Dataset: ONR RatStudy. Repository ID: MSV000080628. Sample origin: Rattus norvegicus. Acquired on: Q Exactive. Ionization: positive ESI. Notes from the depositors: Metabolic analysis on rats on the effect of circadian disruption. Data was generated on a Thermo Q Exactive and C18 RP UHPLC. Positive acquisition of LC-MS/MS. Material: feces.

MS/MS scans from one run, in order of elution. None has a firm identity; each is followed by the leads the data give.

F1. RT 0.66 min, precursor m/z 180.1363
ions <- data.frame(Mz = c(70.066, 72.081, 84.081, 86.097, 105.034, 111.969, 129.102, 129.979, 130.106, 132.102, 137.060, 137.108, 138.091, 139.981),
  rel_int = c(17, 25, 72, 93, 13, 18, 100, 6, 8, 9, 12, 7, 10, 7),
  assignment = c("C4H8N+", "C4H10N+", "C5H10N+ (loss of C6H8O)", "C5H12N+ (loss of C6H6O)", NA, NA, NA, NA, NA, NA, NA, NA, "C8H12NO+ (loss of C3H6)", NA))
Which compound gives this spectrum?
Best ion formula, uncertain: C11H18NO+. (p = 0.85)

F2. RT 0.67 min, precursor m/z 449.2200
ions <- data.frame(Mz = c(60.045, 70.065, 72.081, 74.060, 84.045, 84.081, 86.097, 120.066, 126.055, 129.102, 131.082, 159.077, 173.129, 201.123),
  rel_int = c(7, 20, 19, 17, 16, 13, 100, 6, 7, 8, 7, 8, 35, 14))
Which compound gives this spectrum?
Low-mass fragments fit 120.066 C4H10NO3+, 86.097 C5H12N+, 84.081 C5H10N+, 84.045 C4H6NO+, 74.060 C3H8NO+, 72.081 C4H10N+, 70.065 C4H8N+, 60.045 C2H6NO+. Formula: undetermined. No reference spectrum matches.

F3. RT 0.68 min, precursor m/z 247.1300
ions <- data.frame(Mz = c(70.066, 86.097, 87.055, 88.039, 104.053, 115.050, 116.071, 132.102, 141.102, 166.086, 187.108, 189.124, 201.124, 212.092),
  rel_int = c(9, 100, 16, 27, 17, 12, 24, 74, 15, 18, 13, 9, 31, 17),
  assignment = c("C4H8N+", "C5H12N+", "C3H7N2O+", "C3H6NO2+", NA, "C4H7N2O2+", "C5H10NO2+", "C6H14NO2+", "C7H13N2O+", "C9H12NO2+ (loss of CH7NO3)", "C8H15N2O3+ (loss of C2H4O2)", "C8H17N2O3+ (loss of C2H2O2)", "C9H17N2O3+ (loss of CH2O2)", "C10H14NO4+ (loss of H2O + NH3)"))
What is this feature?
C10H19N2O5+; most likely C10H18N2O5 as [M+H]+. No structure assigned. (p = 0.96).
Possible structures for C10H18N2O5 [M+H]+ (probability): aspartylleucine, CC(C)CC(NC(=O)C(N)CC(=O)O)C(=O)O: 30%; Asp-Ile, CCC(C)C(NC(=O)C(N)CC(=O)O)C(=O)O: 23%; something else: 47%

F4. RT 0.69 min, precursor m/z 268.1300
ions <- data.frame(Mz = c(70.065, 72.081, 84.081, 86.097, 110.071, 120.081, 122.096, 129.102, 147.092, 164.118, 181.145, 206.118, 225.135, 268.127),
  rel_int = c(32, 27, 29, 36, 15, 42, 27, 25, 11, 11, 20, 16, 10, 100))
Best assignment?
Low-mass fragments fit 147.092 C9H11N2+, 122.096 C8H12N+, 120.081 C8H10N+, 86.097 C5H12N+, 84.081 C5H10N+, 72.081 C4H10N+, 70.065 C4H8N+. Tentative formulas, best first: C12H18N3O4+, score 0.10. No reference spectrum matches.

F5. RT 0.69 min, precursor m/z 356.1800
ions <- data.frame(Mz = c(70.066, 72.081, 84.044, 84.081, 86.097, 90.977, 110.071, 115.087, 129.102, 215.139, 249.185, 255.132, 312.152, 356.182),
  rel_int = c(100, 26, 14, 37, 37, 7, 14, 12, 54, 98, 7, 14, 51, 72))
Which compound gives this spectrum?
Low-mass fragments fit 115.087 C5H11N2O+, 110.071 C5H8N3+, 86.097 C5H12N+, 84.081 C5H10N+, 84.044 C4H6NO+, 72.081 C4H10N+, 70.066 C4H8N+. Formula: undetermined. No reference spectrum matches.

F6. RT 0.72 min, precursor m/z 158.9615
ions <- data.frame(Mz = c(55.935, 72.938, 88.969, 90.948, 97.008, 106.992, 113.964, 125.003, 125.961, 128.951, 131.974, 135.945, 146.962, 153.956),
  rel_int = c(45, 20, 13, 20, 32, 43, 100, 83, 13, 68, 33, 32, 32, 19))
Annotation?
Likely inorganic or metal-containing ion. (p = 0.80)

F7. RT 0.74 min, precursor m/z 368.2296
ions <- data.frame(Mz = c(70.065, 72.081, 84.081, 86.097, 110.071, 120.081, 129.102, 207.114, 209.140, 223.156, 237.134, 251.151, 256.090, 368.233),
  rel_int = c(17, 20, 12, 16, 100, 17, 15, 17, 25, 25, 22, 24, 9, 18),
  assignment = c("C4H8N+", "C4H10N+", "C5H10N+", "C5H12N+", "C5H8N3+", "C8H10N+", "C6H13N2O+", NA, "C10H17N4O+", "C11H19N4O+", "C11H17N4O2+", "C12H19N4O2+", NA, "C17H30N5O4+ precursor"))
What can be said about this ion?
C17H30N5O4+; most likely C17H29N5O4 as [M+H]+. No structure assigned. (p = 0.95).
Possible structures for C17H29N5O4 [M+H]+ (probability): CC(C)CC(NC(=O)C(NC(=O)C(N)Cc1cnc[nH]1)C(C)C)C(=O)O: 12%; CCC(C)C(NC(=O)C(NC(=O)C(N)Cc1cnc[nH]1)C(C)C)C(=O)O: 9%; something else: 79%

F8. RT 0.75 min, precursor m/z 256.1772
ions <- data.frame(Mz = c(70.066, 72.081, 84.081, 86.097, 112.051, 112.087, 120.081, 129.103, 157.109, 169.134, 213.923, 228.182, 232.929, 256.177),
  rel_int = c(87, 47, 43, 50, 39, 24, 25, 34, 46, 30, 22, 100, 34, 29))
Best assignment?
Mass differences fit CO to 228.182. Low-mass fragments fit 169.134 C9H17N2O+, 129.103 C6H13N2O+, 120.081 C8H10N+, 86.097 C5H12N+, 84.081 C5H10N+, 72.081 C4H10N+, 70.066 C4H8N+. Tentative formulas, best first: C11H22N5O2+, score 0.18. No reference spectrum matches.

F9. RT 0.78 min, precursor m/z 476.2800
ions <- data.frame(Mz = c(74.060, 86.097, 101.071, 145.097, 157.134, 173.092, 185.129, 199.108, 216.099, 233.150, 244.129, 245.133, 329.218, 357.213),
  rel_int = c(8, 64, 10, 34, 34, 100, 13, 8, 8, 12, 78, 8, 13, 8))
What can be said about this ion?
Low-mass fragments fit 145.097 C6H13N2O2+, 101.071 C4H9N2O+, 86.097 C5H12N+, 74.060 C3H8NO+. Formula: undetermined. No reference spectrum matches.

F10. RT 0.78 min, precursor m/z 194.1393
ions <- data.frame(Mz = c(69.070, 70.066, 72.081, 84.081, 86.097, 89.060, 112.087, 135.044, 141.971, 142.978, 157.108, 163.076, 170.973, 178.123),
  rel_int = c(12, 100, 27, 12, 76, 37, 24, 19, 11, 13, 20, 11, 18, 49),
  assignment = c("C5H9+", "C4H8N+", "C4H10N+", "C5H10N+", "C5H12N+", NA, "C5H10N3+ (loss of C4H6N2)", NA, NA, NA, NA, NA, NA, NA))
What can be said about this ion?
Best ion formula, uncertain: C9H16N5+. A better scan would help confirm this. (p = 0.79)

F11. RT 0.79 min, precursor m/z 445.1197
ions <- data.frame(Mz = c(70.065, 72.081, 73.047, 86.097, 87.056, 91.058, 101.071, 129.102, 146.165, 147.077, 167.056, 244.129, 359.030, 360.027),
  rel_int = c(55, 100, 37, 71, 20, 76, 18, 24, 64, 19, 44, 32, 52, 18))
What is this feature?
Likely metal adduct ion. (p = 0.94)

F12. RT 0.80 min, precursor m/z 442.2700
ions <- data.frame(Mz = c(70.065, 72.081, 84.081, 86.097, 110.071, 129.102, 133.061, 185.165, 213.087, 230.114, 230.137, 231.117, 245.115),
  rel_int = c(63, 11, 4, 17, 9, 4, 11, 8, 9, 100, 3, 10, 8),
  assignment = c("C4H8N+", "C4H10N+", "C5H10N+", "C5H12N+", "C5H8N3+", "C6H13N2O+", "C4H9N2O3+", "C10H21N2O+", "C9H13N2O4+", "C9H16N3O4+", NA, NA, NA))
Identity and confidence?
Best ion formula, uncertain: C25H36N3O4+. This spectrum alone may not be enough to confirm it. (p = 0.72)

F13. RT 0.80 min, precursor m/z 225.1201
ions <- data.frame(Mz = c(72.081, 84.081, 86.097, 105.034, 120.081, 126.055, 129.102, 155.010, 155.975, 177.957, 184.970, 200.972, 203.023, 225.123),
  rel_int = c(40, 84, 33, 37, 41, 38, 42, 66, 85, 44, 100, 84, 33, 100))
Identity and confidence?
Best ion formula, uncertain: C9H18N2NaO3+. This ion alone may not settle the call.

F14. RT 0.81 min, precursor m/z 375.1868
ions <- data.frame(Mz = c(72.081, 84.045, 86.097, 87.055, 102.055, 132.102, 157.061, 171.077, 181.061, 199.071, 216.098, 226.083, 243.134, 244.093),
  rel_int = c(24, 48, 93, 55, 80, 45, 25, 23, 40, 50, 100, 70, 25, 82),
  assignment = c("C4H10N+", "C4H6NO+", "C5H12N+", "C3H7N2O+", "C4H8NO2+", "C6H14NO2+", "C6H9N2O3+", "C7H11N2O3+", "C8H9N2O3+", "C8H11N2O4+", "C8H14N3O4+", "C9H12N3O4+", "C11H19N2O4+", "C9H14N3O5+"))
Annotation?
Tentatively Asn-Glu-Ile, CCC(C)C(NC(=O)C(CCC(=O)O)NC(=O)C(N)CC(N)=O)C(=O)O or a related isomer (C15H26N4O7, [M+H]+). (p = 0.52).
Possible structures for C15H26N4O7 [M+H]+ (probability): Asn-Glu-Ile, CCC(C)C(NC(=O)C(CCC(=O)O)NC(=O)C(N)CC(N)=O)C(=O)O: 34%; Asn-Glu-Leu, CC(C)CC(NC(=O)C(CCC(=O)O)NC(=O)C(N)CC(N)=O)C(=O)O: 3%; something else: 63%

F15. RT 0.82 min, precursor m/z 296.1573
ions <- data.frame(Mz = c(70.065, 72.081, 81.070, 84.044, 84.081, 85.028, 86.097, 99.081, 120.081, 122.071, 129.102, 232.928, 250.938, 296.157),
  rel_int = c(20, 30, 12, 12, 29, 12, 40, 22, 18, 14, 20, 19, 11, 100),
  assignment = c("C4H8N+", "C4H10N+", "C6H9+", "C4H6NO+", "C5H10N+", "C4H5O2+", "C5H12N+", "C6H11O+", "C8H10N+", "C6H8N3+", "C6H13N2O+", NA, NA, "C12H23N3NaO4+ precursor"))
Identity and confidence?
Best ion formula, uncertain: C12H23N3NaO4+. This ion alone may not settle the call. (p = 0.52)

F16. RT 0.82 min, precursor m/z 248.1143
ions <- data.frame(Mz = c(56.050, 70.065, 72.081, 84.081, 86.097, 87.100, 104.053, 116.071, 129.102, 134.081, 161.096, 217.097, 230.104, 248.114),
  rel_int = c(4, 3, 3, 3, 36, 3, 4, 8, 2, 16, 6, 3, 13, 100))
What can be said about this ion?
C11H14N5O2+; most likely C11H13N5O2 as [M+H]+. No structure assigned.

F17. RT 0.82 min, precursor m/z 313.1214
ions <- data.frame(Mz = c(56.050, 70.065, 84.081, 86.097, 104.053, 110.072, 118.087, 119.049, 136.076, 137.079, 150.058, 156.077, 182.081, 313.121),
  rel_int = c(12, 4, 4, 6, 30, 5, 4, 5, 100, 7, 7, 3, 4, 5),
  assignment = c("C3H6N+", "C4H8N+", NA, "C5H12N+", "C4H10NS+", NA, "C5H12NO2+", "C8H7O+", "C8H10NO+", NA, "C5H12NO2S+", NA, "C9H12NO3+", "C14H21N2O4S+ precursor"))
Best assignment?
Likely Methionyl-tyrosine, CSCCC(N)C(=O)NC(Cc1ccc(O)cc1)C(=O)O or a close isomer (C14H20N2O4S, [M+H]+). (p = 0.74).
Possible structures for C14H20N2O4S [M+H]+ (probability): Methionyl-tyrosine, CSCCC(N)C(=O)NC(Cc1ccc(O)cc1)C(=O)O: 74%; Tyr-Met, CSCCC(NC(=O)C(N)Cc1ccc(O)cc1)C(=O)O: 3%; something else: 23%

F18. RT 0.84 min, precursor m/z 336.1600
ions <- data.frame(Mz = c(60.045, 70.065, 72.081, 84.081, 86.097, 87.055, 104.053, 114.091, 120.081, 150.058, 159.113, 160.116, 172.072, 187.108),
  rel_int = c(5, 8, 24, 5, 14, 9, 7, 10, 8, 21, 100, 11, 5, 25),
  assignment = c("C2H6NO+", "C4H8N+", "C4H10N+", "C5H10N+", "C5H12N+", "C3H7N2O+", "C4H10NS+", "C6H12NO+", "C8H10N+", "C5H12NO2S+", "C7H15N2O2+", NA, "C6H10N3O3+", "C8H15N2O3+"))
What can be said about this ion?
Tentatively Ser-Val-Met, CSCCC(NC(=O)C(NC(=O)C(N)CO)C(C)C)C(=O)O or a related isomer (C13H25N3O5S, [M+H]+). (p = 0.63).
Possible structures for C13H25N3O5S [M+H]+ (probability): Ser-Val-Met, CSCCC(NC(=O)C(NC(=O)C(N)CO)C(C)C)C(=O)O: 63%; something else: 37%

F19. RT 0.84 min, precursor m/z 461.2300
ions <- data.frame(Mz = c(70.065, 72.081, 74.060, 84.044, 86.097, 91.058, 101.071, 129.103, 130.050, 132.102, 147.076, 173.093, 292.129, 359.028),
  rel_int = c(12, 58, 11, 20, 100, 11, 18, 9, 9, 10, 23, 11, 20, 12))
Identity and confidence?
Low-mass fragments fit 147.076 C5H11N2O3+, 132.102 C6H14NO2+, 130.050 C5H8NO3+, 129.103 C6H13N2O+, 101.071 C4H9N2O+, 86.097 C5H12N+, 84.044 C4H6NO+, 74.060 C3H8NO+, 72.081 C4H10N+, 70.065 C4H8N+. Formula: undetermined. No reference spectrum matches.

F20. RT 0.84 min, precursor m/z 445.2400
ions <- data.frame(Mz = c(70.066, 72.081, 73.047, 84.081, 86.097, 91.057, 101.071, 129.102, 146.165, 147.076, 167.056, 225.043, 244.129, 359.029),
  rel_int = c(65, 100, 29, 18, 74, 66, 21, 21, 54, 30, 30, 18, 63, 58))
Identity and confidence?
Low-mass fragments fit 147.076 C5H11N2O3+, 146.165 C7H20N3+, 101.071 C4H9N2O+, 86.097 C5H12N+, 84.081 C5H10N+, 72.081 C4H10N+, 70.066 C4H8N+. Formula: undetermined. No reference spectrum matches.

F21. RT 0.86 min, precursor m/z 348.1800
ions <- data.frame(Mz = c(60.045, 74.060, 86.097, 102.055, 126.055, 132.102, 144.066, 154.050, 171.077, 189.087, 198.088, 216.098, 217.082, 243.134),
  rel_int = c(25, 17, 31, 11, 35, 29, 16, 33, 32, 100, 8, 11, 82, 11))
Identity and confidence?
Low-mass fragments fit 144.066 C6H10NO3+, 102.055 C4H8NO2+, 86.097 C5H12N+, 74.060 C3H8NO+, 60.045 C2H6NO+. Formula: undetermined. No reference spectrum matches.

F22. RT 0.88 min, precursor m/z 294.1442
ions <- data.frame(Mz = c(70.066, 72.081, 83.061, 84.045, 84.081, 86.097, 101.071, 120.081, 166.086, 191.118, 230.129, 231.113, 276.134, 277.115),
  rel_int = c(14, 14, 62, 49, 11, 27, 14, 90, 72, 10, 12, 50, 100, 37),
  assignment = c("C4H8N+", "C4H10N+", "C4H7N2+", "C4H6NO+", "C5H10N+", "C5H12N+", "C4H9N2O+", "C8H10N+", "C9H12NO2+", "C11H15N2O+", "C13H16N3O+ (loss of CH2O2 + H2O)", "C13H15N2O2+ (loss of CH5NO2)", "C14H18N3O3+ (loss of H2O)", NA))
What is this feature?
Tentatively Gln-Phe, NC(=O)CCC(N)C(=O)NC(Cc1ccccc1)C(=O)O or a related isomer (C14H19N3O4, [M+H]+). (p = 0.68).
Possible structures for C14H19N3O4 [M+H]+ (probability): Gln-Phe, NC(=O)CCC(N)C(=O)NC(Cc1ccccc1)C(=O)O: 68%; something else: 32%

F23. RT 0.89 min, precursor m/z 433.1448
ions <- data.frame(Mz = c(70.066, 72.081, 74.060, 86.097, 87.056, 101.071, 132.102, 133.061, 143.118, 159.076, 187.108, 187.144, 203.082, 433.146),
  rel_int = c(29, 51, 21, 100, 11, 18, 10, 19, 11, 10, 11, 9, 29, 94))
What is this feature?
Low-mass fragments fit 159.076 C6H11N2O3+, 101.071 C4H9N2O+, 87.056 C3H7N2O+, 86.097 C5H12N+, 74.060 C3H8NO+, 72.081 C4H10N+, 70.066 C4H8N+. Tentative formulas, best first: C17H25N2O11+, score 0.46. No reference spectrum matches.

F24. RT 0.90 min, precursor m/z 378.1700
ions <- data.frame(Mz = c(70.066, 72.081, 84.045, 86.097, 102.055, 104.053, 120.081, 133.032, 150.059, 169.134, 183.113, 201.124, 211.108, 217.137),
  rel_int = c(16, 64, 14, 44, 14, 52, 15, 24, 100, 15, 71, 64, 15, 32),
  assignment = c("C4H8N+", "C4H10N+", "C4H6NO+", "C5H12N+", "C4H8NO2+", "C4H10NS+", "C8H10N+", "C5H9O2S+", "C5H12NO2S+", "C9H17N2O+", "C9H15N2O2+", "C9H17N2O3+", "C10H15N2O3+", "C10H21N2OS+"))
What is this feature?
Tentatively Glu-Val-Met, CSCCC(NC(=O)C(NC(=O)C(N)CCC(=O)O)C(C)C)C(=O)O or a related isomer (C15H27N3O6S, [M+H]+). (p = 0.54).
Possible structures for C15H27N3O6S [M+H]+ (probability): Glu-Val-Met, CSCCC(NC(=O)C(NC(=O)C(N)CCC(=O)O)C(C)C)C(=O)O: 54%; something else: 46%

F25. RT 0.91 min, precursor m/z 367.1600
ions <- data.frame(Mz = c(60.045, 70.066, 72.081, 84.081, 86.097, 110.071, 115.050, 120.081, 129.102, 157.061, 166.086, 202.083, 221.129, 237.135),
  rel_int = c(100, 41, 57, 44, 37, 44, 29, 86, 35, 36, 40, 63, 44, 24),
  assignment = c("C2H6NO+", "C4H8N+", "C4H10N+", "C5H10N+", "C5H12N+", "C5H8N3+", "C4H7N2O2+", "C8H10N+", "C6H13N2O+", "C6H9N2O3+", "C9H12NO2+", "C7H12N3O4+", "C12H17N2O2+", "C11H17N4O2+"))
What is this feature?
Tentatively Ser-Asn-Phe, NC(=O)CC(NC(=O)C(N)CO)C(=O)NC(Cc1ccccc1)C(=O)O or a related isomer (C16H22N4O6, [M+H]+). (p = 0.53).
Possible structures for C16H22N4O6 [M+H]+ (probability): Ser-Asn-Phe, NC(=O)CC(NC(=O)C(N)CO)C(=O)NC(Cc1ccccc1)C(=O)O: 53%; Asn-Ser-Phe, NC(=O)CC(N)C(=O)NC(CO)C(=O)NC(Cc1ccccc1)C(=O)O: 4%; something else: 43%

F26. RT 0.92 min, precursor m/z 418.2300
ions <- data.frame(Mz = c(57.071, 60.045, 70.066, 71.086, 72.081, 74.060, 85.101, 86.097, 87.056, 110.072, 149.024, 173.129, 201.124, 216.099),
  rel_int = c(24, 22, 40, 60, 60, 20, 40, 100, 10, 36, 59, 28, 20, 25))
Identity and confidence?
Low-mass fragments fit 87.056 C3H7N2O+, 86.097 C5H12N+, 85.101 C6H13+, 74.060 C3H8NO+, 72.081 C4H10N+, 71.086 C5H11+, 70.066 C4H8N+, 60.045 C2H6NO+, 57.071 C4H9+. Formula: undetermined. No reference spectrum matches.

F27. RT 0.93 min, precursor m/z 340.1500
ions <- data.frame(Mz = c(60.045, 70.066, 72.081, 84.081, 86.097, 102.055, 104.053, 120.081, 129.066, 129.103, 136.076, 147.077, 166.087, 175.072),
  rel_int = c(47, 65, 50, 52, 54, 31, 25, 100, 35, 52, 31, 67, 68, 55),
  assignment = c("C2H6NO+", "C4H8N+", "C4H10N+", "C5H10N+", "C5H12N+", "C4H8NO2+", NA, "C8H10N+", "C5H9N2O2+", "C6H13N2O+", "C8H10NO+", "C5H11N2O3+", "C9H12NO2+", "C6H11N2O4+"))
Annotation?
Tentatively Ser-Ser-Phe, NC(CO)C(=O)NC(CO)C(=O)NC(Cc1ccccc1)C(=O)O or a related isomer (C15H21N3O6, [M+H]+). (p = 0.60).
Possible structures for C15H21N3O6 [M+H]+ (probability): Ser-Ser-Phe, NC(CO)C(=O)NC(CO)C(=O)NC(Cc1ccccc1)C(=O)O: 60%; something else: 40%

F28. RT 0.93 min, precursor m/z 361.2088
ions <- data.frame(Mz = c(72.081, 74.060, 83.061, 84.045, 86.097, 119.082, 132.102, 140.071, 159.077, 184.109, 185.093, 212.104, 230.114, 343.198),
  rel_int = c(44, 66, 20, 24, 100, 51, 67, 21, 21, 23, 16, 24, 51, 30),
  assignment = c("C4H10N+", "C3H8NO+", "C4H7N2+", "C4H6NO+", "C5H12N+", "C4H11N2O2+", "C6H14NO2+", "C7H10NO2+", "C6H11N2O3+", "C8H14N3O2+", "C8H13N2O3+", "C9H14N3O3+", "C9H16N3O4+", "C15H27N4O5+ (loss of H2O)"))
What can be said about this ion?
Tentatively Gln-Thr-Leu, CC(C)CC(NC(=O)C(NC(=O)C(N)CCC(N)=O)C(C)O)C(=O)O or a related isomer (C15H28N4O6, [M+H]+). (p = 0.51).
Possible structures for C15H28N4O6 [M+H]+ (probability): Gln-Thr-Leu, CC(C)CC(NC(=O)C(NC(=O)C(N)CCC(N)=O)C(C)O)C(=O)O: 30%; Gln-Thr-Ile, CCC(C)C(NC(=O)C(NC(=O)C(N)CCC(N)=O)C(C)O)C(=O)O: 11%; something else: 59%

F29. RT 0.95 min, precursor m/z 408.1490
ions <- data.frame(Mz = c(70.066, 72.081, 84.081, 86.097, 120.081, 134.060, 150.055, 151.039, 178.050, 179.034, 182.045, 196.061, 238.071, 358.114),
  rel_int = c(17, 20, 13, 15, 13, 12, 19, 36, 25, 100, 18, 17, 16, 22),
  assignment = c("C4H8N+", "C4H10N+", "C5H10N+", "C5H12N+", "C8H10N+", "C8H8NO+", "C8H8NO2+", "C8H7O3+", "C9H8NO3+", "C9H7O4+", "C8H8NO4+", "C9H10NO4+", NA, "C15H20NO9+ (loss of CH6O2)"))
Annotation?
C16H26NO11+; most likely C16H25NO11 as [M+H]+. No structure assigned. (p = 0.88).
Possible structures for C16H25NO11 [M+H]+ (probability): COC1(C(=O)O)CC(O)C(NC(C)=O)C(C(OC(C)=O)C(O)COC(C)=O)O1 (in silico): 8%; COC1(C(=O)O)CC(OC(C)=O)C(NC(C)=O)C(C(O)C(O)COC(C)=O)O1: 4%; something else: 88%
